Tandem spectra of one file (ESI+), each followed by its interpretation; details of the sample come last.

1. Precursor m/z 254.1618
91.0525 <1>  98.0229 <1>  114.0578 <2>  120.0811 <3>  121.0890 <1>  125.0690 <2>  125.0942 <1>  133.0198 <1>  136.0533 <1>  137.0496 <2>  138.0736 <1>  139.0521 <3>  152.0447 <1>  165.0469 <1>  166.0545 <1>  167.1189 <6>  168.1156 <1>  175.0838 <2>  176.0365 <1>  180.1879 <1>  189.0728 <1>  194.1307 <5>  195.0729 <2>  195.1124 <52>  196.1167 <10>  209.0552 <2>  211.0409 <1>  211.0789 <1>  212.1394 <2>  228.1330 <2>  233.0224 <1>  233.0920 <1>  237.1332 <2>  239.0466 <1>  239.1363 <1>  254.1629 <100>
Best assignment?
Likely formula C11H19N5O2 ([M+H]+, ion C11H20N5O2+). Likely class: Carboxylic acids and derivatives. A better scan would help confirm this. Confidence 0.86. Observed at 1.0 min.
Candidates for C11H19N5O2 [M+H]+, with the chance of each: 0.41 Verpacamide A, NC(N)=NCCCC1NC(=O)C2CCCN2C1=O; 0.59 other
Peaks: m/z 120.0811 C8H10N+; m/z 167.1189 C9H15N2O+; m/z 195.1124 C10H15N2O2+; m/z 254.1629 C11H20N5O2+ (precursor)

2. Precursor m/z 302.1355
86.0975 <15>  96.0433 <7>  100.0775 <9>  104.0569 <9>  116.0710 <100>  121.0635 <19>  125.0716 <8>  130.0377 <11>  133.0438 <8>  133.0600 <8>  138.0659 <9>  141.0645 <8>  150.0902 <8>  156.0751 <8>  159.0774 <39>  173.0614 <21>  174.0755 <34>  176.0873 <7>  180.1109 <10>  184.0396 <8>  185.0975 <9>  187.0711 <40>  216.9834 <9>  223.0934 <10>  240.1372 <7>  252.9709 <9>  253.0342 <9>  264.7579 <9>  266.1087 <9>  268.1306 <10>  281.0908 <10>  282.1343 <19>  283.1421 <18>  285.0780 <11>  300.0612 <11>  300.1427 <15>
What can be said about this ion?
Tentative composition C12H20N3O6+. A better scan would help confirm this. Confidence 0.60. Observed at 1.0 min.
Peaks: m/z 116.0710 C5H10NO2+; m/z 121.0635 C6H7N3+•; m/z 125.0716 C6H9N2O+; m/z 133.0600 C4H9N2O3+; m/z 138.0659 C6H8N3O+; m/z 159.0774 C6H11N2O3+; m/z 174.0755 C7H12NO4+; m/z 184.0396 C11H6NO2+; m/z 187.0711 C7H11N2O4+; m/z 223.0934 C7H15N2O6+

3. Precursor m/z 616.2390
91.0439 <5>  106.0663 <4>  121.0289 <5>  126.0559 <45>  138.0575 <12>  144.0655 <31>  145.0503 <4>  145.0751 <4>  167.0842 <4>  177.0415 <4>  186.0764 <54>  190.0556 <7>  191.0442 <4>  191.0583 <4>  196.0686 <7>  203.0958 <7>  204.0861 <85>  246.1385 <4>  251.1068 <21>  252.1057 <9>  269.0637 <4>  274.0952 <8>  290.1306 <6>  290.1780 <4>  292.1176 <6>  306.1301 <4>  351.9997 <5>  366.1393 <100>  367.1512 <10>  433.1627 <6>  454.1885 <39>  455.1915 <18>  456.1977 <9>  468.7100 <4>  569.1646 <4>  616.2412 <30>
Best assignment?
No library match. No formula scored well. Mass differences fit C6H10O5 to 454.1885. By mass alone: 144.0655 C6H10NO3+, 126.0559 C6H8NO2+. Observed at 1.0 min.

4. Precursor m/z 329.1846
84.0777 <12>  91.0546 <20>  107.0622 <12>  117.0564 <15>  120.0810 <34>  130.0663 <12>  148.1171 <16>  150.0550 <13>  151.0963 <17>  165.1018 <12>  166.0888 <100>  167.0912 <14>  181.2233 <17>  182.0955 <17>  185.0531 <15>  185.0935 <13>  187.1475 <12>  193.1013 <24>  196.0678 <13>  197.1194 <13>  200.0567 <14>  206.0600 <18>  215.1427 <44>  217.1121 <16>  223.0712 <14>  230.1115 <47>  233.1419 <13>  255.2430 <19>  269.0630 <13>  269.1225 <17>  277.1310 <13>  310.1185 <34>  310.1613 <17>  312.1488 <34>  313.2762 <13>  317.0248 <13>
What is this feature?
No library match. No formula scored well. By mass alone: 120.0810 C8H10N+, 91.0546 C7H7+. Observed at 1.1 min.

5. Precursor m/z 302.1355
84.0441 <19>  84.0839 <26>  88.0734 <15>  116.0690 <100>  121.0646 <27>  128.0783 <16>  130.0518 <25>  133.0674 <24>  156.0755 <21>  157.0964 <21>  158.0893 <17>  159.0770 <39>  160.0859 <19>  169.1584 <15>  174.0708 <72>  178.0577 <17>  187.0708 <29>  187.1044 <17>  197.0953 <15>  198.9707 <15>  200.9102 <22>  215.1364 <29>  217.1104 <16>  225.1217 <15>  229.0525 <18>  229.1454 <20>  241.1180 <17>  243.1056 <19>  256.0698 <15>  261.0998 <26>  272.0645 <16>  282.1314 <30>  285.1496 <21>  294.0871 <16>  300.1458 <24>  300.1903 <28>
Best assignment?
Tentative composition C12H20N3O6+. A better scan would help confirm this. Observed at 1.0 min.

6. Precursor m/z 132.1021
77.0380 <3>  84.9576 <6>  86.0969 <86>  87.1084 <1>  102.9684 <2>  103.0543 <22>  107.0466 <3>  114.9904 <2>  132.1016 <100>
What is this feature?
Tentatively Leucine, CC(C)CC(N)C(=O)O or a related isomer (C6H13NO2, [M+H]+). Likely class: Carboxylic acids and derivatives. Confidence 0.60. Observed at 1.0 min.
Candidates for C6H13NO2 [M+H]+, with the chance of each: 0.60 Leucine, CC(C)CC(N)C(=O)O; 0.05 Isoleucine, CCC(C)C(N)C(=O)O; 0.35 other
Peaks: m/z 86.0969 C5H12N+; m/z 132.1016 C6H14NO2+ (precursor)

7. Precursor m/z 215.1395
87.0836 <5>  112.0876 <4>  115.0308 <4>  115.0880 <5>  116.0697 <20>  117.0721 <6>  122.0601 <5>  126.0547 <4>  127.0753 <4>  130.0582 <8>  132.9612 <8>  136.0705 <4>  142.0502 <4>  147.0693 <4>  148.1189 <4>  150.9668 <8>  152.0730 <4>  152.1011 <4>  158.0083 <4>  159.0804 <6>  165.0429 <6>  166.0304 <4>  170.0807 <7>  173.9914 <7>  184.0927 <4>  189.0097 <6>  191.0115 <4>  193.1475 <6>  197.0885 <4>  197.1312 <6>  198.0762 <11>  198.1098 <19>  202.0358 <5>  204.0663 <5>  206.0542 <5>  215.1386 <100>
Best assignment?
Tentative composition C10H19N2O3+. A better scan would help confirm this. Observed at 1.0 min.

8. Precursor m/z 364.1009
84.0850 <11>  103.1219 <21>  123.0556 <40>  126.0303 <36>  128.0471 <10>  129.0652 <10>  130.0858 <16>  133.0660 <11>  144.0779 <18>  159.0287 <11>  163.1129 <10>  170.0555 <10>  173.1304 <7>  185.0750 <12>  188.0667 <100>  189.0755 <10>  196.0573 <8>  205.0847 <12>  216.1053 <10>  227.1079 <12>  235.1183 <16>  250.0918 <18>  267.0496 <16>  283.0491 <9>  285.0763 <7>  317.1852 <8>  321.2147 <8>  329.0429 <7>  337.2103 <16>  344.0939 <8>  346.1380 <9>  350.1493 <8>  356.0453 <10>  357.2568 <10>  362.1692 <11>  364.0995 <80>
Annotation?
Likely formula C12H17N3O10 ([M+H]+, ion C12H18N3O10+). A better scan would help confirm this. Confidence 0.76. Observed at 1.1 min.
Candidates for C12H17N3O10 [M+H]+, with the chance of each: 0.34 O=C(O)C1OC(OCCn2c([N+](=O)[O-])cnc2CO)C(O)C(O)C1O; 0.06 O=C(O)C1OC(OCc2ncc([N+](=O)[O-])n2CCO)C(O)C(O)C1O (in silico); 0.60 other
Peaks: m/z 123.0556 C6H7N2O+; m/z 126.0303 C4H4N3O2+; m/z 129.0652 C5H9N2O2+; m/z 130.0858 C6H12NO2+; m/z 159.0287 C6H7O5+; m/z 170.0555 C6H8N3O3+; m/z 188.0667 C6H10N3O4+; m/z 189.0755 C8H13O5+; m/z 196.0573 C4H10N3O6+; m/z 205.0847 C10H11N3O2+•; m/z 250.0918 C9H16NO7+; m/z 267.0496 C10H9N3O6+•; m/z 364.0995 C12H18N3O10+ (precursor)

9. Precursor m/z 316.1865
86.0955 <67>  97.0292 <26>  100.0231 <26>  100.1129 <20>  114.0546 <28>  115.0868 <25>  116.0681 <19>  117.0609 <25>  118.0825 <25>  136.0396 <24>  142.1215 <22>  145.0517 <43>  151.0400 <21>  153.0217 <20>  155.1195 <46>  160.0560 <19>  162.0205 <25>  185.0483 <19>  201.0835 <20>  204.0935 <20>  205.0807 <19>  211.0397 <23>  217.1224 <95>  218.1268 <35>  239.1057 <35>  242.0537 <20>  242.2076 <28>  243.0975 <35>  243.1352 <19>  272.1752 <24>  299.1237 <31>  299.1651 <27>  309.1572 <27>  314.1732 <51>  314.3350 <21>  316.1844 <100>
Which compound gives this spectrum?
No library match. No formula scored well. By mass alone: 115.0868 C5H11N2O+, 114.0546 C5H8NO2+, 100.1129 C6H14N+, 97.0292 C5H5O2+. Observed at 1.1 min.

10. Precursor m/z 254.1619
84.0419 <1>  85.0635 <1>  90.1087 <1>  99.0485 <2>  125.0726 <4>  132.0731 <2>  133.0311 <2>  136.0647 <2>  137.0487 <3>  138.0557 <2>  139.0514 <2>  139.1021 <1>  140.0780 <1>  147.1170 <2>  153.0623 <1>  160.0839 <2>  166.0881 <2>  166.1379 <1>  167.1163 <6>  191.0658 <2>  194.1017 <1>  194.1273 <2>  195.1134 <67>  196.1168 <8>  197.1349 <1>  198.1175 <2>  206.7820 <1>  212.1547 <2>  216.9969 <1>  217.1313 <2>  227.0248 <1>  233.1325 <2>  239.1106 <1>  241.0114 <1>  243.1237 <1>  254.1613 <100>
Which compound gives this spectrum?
Likely formula C11H19N5O2 ([M+H]+, ion C11H20N5O2+). Likely class: Carboxylic acids and derivatives. A better scan would help confirm this. Confidence 0.86. Observed at 1.0 min.
Candidates for C11H19N5O2 [M+H]+, with the chance of each: 0.41 Verpacamide A, NC(N)=NCCCC1NC(=O)C2CCCN2C1=O; 0.59 other
Peaks: m/z 195.1134 C10H15N2O2+; m/z 254.1613 C11H20N5O2+ (precursor)

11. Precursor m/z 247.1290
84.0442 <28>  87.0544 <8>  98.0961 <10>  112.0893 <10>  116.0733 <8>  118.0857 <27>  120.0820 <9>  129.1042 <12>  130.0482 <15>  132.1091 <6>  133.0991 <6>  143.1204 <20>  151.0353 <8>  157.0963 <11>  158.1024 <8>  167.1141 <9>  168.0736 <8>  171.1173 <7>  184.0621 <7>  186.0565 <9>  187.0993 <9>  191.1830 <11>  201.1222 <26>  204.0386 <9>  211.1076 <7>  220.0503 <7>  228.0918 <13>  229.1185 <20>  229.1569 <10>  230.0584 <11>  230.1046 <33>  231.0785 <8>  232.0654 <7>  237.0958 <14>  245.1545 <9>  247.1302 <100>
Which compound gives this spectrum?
Tentative composition C10H19N2O5+. Observed at 1.1 min.

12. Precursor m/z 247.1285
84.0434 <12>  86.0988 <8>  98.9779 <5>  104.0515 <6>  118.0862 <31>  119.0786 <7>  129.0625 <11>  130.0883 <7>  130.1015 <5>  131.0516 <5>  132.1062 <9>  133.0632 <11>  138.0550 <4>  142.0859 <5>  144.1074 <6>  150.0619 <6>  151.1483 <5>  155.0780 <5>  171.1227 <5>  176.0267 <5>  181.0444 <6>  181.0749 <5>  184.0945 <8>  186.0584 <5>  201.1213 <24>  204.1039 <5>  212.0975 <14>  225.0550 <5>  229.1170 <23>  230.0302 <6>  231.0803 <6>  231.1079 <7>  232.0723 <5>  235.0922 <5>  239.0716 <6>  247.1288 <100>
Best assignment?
Tentative composition C10H19N2O5+. Observed at 1.0 min.

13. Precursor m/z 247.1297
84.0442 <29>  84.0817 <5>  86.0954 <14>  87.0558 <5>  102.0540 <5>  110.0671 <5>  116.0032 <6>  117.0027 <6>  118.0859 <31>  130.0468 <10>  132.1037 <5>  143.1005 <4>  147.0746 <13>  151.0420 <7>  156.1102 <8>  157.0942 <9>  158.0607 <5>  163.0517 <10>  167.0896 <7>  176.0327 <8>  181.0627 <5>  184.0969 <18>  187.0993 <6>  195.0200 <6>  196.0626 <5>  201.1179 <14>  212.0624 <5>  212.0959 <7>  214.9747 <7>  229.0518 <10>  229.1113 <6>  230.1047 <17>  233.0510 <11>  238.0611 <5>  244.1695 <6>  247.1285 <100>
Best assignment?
Likely formula C10H18N2O5 ([M+H]+, ion C10H19N2O5+). Observed at 1.1 min.

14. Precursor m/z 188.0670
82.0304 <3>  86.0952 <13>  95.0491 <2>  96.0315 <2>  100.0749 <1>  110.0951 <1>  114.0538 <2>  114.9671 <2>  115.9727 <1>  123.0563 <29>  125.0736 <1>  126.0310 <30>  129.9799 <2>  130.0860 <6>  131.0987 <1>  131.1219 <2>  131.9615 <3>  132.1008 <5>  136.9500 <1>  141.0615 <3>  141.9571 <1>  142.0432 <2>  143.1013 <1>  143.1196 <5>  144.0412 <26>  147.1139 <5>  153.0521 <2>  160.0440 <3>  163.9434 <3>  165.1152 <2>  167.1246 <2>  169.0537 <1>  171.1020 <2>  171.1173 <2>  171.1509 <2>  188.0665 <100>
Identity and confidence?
Ion formula C6H10N3O4+; adduct and structure open. Observed at 0.9 min.

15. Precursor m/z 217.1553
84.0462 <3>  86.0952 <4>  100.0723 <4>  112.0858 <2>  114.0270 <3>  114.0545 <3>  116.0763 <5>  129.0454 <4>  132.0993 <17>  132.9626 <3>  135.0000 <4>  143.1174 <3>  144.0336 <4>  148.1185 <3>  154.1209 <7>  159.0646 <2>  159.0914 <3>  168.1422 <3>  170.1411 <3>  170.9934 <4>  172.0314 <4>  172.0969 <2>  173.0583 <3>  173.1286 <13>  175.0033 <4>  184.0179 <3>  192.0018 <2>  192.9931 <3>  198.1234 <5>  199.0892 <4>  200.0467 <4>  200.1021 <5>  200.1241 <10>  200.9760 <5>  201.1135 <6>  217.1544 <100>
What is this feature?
Tentative composition C10H21N2O3+. A better scan would help confirm this. Observed at 1.1 min.

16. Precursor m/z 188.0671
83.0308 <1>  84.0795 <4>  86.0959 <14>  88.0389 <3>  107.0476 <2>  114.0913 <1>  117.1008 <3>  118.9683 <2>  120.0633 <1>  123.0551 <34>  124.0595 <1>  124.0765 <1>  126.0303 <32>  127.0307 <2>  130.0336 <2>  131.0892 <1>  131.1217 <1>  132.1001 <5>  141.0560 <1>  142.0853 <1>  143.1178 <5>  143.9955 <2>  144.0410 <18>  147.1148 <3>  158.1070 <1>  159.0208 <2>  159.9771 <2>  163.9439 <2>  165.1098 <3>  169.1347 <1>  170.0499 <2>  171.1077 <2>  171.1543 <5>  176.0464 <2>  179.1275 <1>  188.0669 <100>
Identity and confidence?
Ion formula C6H10N3O4+; adduct and structure open. Observed at 0.9 min.

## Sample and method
Organism or sample type: Mus musculus
Instrument: maXis
Preparation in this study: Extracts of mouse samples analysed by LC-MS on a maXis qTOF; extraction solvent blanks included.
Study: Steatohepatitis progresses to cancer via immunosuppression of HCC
Tags: HCC, NAFLD, NASH
